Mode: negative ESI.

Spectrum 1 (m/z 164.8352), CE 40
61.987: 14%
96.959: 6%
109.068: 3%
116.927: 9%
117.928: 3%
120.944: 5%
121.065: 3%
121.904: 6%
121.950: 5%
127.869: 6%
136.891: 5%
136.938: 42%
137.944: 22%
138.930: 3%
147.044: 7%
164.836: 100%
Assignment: Reads as inorganic or metal-containing ion. Estimated probability 0.80. The spectrum may be mixed. tR 23 s.

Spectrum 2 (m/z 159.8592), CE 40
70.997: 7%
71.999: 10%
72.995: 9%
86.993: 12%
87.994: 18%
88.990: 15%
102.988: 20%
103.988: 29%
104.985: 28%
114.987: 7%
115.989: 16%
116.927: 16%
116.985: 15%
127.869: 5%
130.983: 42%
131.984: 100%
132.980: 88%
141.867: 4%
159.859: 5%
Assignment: Reads as inorganic or metal-containing ion. Estimated probability 0.80. The spectrum may be mixed. tR 24 s.

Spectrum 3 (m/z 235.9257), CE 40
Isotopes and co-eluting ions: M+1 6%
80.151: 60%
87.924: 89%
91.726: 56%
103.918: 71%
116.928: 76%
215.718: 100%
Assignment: Reads as inorganic or metal-containing ion. A better scan would help confirm this. Estimated probability 0.78. tR 21 s.

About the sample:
Organism or sample type: Homo sapiens
Mass spectrometer: Thermo Orbitrap Exploris 120
This injection: method: negative ion mode, C18; material: whole blood; chromatography: Reversed phase; ACQUITY UPLC BEH C18 (100 x 2.1mm,1.7um)
Title: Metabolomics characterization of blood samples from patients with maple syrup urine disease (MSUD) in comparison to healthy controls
